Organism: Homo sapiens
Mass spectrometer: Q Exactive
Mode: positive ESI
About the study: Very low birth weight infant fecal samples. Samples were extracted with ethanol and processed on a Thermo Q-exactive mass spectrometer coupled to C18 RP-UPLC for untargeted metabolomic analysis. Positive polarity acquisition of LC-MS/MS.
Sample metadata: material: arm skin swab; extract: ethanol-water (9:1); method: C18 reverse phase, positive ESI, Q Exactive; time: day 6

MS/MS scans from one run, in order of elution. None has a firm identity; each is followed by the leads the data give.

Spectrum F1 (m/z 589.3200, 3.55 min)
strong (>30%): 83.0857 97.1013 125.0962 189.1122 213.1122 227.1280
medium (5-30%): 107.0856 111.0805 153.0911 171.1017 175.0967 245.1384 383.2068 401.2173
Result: Best ion formula, uncertain: C29H49O12+.
Peak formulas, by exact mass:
83.0857 C6H11+
97.1013 C7H13+
107.0856 C8H11+
111.0805 C7H11O+
125.0962 C8H13O+
153.0911 C9H13O2+
171.1017 C9H15O3+
175.0967 C8H15O4+
189.1122 C9H17O4+
213.1122 C11H17O4+
227.1280 C12H19O4+
245.1384 C12H21O5+
383.2068 C20H31O7+
401.2173 C20H33O8+

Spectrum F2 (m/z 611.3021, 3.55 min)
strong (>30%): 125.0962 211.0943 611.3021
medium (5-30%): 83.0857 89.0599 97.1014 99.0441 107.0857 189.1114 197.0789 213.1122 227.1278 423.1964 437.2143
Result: Best ion formula, uncertain: C29H48NaO12+.
Peak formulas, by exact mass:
83.0857 C6H11+
89.0599 C4H9O2+
97.1014 C7H13+
99.0441 C5H7O2+
107.0857 C8H11+
125.0962 C8H13O+
189.1114 C9H17O4+
197.0789 C8H14NaO4+
211.0943 C9H16NaO4+
213.1122 C11H17O4+
227.1278 C12H19O4+
423.1964 C20H32NaO8+
611.3021 precursor

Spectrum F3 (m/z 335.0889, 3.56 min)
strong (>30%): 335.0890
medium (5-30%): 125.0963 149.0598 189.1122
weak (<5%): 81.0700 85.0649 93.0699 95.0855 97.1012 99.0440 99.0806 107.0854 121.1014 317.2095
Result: C18H16NaO5+; most likely C18H16O5 as [M+Na]+. No structure assigned. Another ion of the same compound would help confirm this. Estimated probability 0.81.
Peak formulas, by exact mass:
81.0700 C6H9+
85.0649 C5H9O+
93.0699 C7H9+
95.0855 C7H11+
99.0440 C5H7O2+
99.0806 C6H11O+
107.0854 C8H11+
149.0598 C9H9O2+
335.0890 precursor

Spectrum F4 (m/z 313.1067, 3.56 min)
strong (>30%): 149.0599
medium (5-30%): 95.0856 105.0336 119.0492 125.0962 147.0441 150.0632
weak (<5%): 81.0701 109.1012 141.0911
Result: C18H17O5+; most likely C18H16O5 as [M+H]+. No structure assigned. Estimated probability 0.87.
Peak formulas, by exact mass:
81.0701 C6H9+
95.0856 C7H11+
105.0336 C7H5O+
119.0492 C8H7O+
147.0441 C9H7O2+
149.0599 C9H9O2+

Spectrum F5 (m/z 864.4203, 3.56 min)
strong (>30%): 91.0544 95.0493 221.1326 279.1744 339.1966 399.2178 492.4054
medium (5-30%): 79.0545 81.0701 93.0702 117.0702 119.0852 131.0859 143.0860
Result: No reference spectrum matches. No confident formula. Fragments with one fitting formula: 143.0860 C11H11+, 131.0859 C10H11+, 119.0852 C9H11+, 117.0702 C9H9+, 93.0702 C7H9+, 91.0544 C7H7+, 81.0701 C6H9+, 79.0545 C6H7+. Possible markers: 91.0544 (benzyl or tropylium).

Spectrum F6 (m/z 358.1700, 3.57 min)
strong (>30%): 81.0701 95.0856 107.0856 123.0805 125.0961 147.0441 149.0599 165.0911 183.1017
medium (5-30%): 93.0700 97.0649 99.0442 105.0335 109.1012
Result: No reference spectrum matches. Tentative formulas, best first: C13H28NO10+, score 0.51. Top candidate: [M+NH4]+ of C13H24O10. Assuming C13H28NO10+: assigned ions: 183.1017 C10H15O3+, 165.0911 C10H13O2+, 149.0599 C9H9O2+, 147.0441 C9H7O2+, 125.0961 C8H13O+, 123.0805 C8H11O+, 109.1012 C8H13+, 107.0856 C8H11+, 105.0335 C7H5O+, 99.0442 C5H7O2+, 97.0649 C6H9O+, 95.0856 C7H11+, 93.0700 C7H9+, 81.0701 C6H9+.

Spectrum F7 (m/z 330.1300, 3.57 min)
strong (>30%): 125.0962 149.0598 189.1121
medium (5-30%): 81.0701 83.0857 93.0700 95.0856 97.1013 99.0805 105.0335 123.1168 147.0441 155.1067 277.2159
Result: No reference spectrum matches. Tentative formulas, best first: C13H20N3O7+, score 0.35. Losses from the precursor: C2H8NO4P to 189.1121. Fragments with one fitting formula: 123.1168 C9H15+, 97.1013 C7H13+, 95.0856 C7H11+, 93.0700 C7H9+, 83.0857 C6H11+, 81.0701 C6H9+.

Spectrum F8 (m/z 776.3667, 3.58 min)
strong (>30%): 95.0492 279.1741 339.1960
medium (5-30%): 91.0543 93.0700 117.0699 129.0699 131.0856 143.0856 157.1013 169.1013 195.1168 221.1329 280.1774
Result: C36H58NO17+; most likely C36H54O17 as [M+NH4]+. No structure assigned. Estimated probability 0.85.
Peak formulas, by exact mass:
91.0543 C7H7+
93.0700 C7H9+
95.0492 C6H7O+
117.0699 C9H9+
129.0699 C10H9+
131.0856 C10H11+
143.0856 C11H11+
157.1013 C12H13+
169.1013 C13H13+
195.1168 C15H15+
221.1329 C17H17+
279.1741 C20H23O+
339.1960 C22H27O3+
